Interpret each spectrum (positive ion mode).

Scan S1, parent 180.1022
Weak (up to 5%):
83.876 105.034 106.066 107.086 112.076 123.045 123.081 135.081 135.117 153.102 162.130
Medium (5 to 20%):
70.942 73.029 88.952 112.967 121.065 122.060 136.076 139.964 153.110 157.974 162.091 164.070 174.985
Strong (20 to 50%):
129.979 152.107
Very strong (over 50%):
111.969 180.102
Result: Losses from the precursor: CO to 152.107. C10H14NO2+; most likely C10H13NO2 as [M+H]+. No structure assigned. Some main peaks are unassigned, so the spectrum may be mixed. RT = 122 s

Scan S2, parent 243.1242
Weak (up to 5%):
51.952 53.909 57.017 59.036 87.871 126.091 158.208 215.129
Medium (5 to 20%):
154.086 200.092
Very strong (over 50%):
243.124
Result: Losses from the precursor: CO to 215.129. RT = 35 s

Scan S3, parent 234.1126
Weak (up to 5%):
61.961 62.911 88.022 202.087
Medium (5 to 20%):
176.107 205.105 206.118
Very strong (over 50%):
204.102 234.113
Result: Losses from the precursor: CO to 206.118, CH2O to 204.102. C13H16NO3+; most likely C13H15NO3 as [M+H]+. No structure assigned. RT = 85 s

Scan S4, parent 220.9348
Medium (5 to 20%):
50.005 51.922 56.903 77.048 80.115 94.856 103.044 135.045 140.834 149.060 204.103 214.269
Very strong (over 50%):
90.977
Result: Reads as inorganic or metal-containing ion. A better scan would help confirm this. RT = 80 s

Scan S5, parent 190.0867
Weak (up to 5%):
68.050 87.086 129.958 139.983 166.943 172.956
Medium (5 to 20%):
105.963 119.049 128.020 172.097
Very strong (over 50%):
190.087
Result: Ion formula probably C11H12NO2+. A better scan would help confirm this. RT = 73 s

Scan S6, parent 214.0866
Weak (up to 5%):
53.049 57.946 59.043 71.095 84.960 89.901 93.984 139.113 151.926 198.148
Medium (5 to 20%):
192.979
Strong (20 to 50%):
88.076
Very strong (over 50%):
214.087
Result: Low-mass fragments fit 139.113 C9H15O+, 88.076 C4H10NO+. RT = 59 s

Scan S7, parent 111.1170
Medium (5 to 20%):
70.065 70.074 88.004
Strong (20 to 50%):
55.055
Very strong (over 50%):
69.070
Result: Losses from the precursor: C3H6 to 69.070, C4H8 to 55.055. C8H15+; most likely C8H16O as [M+H-H2O]+. No structure assigned. A better scan would help confirm this. RT = 134 s.
Possible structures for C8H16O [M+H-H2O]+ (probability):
1-Octen-3-ol, C=CC(O)CCCCC 0.22
something else 0.78

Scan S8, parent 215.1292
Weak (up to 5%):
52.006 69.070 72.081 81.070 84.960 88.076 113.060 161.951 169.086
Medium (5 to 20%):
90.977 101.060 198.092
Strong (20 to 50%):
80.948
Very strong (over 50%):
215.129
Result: Reads as inorganic or metal-containing ion. A better scan would help confirm this. RT = 32 s

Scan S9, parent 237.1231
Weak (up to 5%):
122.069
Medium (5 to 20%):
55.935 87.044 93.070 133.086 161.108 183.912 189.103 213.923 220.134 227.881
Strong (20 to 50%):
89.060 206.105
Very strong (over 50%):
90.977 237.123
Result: Ion formula probably C12H17N2O3+. A better scan would help confirm this. RT = 28 s

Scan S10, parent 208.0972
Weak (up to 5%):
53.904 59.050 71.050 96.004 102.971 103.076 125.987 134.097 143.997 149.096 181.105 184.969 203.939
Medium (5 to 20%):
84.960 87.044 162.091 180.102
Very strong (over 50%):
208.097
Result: Losses from the precursor: CO to 180.102, CH2O2 to 162.091, C2H2O3 to 134.097. Composition C11H14NO3+; not identified further. A better scan would help confirm this. RT = 32 s

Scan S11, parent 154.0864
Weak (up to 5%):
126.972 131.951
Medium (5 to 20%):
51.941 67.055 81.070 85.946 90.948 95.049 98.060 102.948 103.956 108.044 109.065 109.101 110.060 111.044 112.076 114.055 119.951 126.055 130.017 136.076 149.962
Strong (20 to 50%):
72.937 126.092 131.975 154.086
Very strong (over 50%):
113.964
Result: Losses from the precursor: CO to 126.092, C2H4 to 126.055. Composition C8H12NO2+; not identified further. A better scan would help confirm this. Some main peaks are unassigned, so the spectrum may be mixed. RT = 37 s

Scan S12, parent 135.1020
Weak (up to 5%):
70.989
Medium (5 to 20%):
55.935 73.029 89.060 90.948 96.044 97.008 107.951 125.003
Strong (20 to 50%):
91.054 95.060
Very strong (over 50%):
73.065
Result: Losses from the precursor: C2H6O to 89.060. [M+H]+ of C6H14O3, probably 2-(2-Ethoxyethoxy)ethanol, CCOCCOCCO. Likely class: Organooxygen compounds. RT = 48 s.
Possible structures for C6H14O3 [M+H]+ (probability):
2-(2-Ethoxyethoxy)ethanol, CCOCCOCCO 0.80
something else 0.20

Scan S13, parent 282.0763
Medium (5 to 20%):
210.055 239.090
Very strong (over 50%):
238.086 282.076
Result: Losses from the precursor: CO2 to 238.086. C16H12NO4+; most likely C16H11NO4 as [M+H]+. No structure assigned. RT = 30 s

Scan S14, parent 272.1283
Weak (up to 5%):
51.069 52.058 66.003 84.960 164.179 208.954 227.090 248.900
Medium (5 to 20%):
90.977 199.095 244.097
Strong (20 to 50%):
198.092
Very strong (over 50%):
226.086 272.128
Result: Losses from the precursor: C2H4 to 244.097, C2H6O to 226.086. C16H18NO3+; most likely C16H17NO3 as [M+H]+. No structure assigned. RT = 141 s

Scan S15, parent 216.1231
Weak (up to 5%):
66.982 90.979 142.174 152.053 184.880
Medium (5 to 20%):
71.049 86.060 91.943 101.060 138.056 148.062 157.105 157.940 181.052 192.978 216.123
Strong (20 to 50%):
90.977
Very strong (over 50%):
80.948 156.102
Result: Losses from the precursor: C2H4O2 to 156.102. C10H18NO4+; most likely C10H17NO4 as [M+H]+. No structure assigned. Some main peaks are unassigned, so the spectrum may be mixed. RT = 129 s

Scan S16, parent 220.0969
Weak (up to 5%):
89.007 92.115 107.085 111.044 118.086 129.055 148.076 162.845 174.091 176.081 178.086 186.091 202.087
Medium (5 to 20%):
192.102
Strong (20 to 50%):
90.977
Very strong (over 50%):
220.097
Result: Losses from the precursor: H2O to 202.087, CO to 192.102, C2H2O to 178.086, CH2O2 to 174.091. Ion formula probably C12H14NO3+. RT = 70 s

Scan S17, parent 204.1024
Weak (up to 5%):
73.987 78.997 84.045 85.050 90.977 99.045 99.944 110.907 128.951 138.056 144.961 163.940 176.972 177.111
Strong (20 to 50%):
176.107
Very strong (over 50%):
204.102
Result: Losses from the precursor: CO to 176.107. Ion formula probably C12H14NO2+. RT = 59 s

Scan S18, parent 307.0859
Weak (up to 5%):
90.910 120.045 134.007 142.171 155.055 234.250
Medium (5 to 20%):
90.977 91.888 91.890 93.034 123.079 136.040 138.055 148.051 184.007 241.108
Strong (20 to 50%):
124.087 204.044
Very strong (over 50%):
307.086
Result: [M+H]+ of C13H14N4O3S, probably Cc1cc(C)nc(NS(=O)(=O)c2ccc(NC=O)cc2)n1. Likely class: Benzene and substituted derivatives. RT = 142 s.
Possible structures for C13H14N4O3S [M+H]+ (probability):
Cc1cc(C)nc(NS(=O)(=O)c2ccc(NC=O)cc2)n1 0.71
something else 0.29

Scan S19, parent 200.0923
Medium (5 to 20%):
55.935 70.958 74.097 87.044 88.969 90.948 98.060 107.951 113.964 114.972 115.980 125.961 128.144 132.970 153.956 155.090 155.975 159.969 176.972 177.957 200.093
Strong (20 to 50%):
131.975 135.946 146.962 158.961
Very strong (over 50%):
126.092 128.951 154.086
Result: Losses from the precursor: CH2O2 to 154.086, C2H2O3 to 126.092. Ion formula probably C9H14NO4+. A better scan would help confirm this. Some main peaks are unassigned, so the spectrum may be mixed. RT = 35 s

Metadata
Species: Mus musculus
MS platform: Q Exactive
Sample: material: feces
Dataset: Mono-Colonized GF Reporter Mice
Keywords: Germ-free, Mouse
Accession: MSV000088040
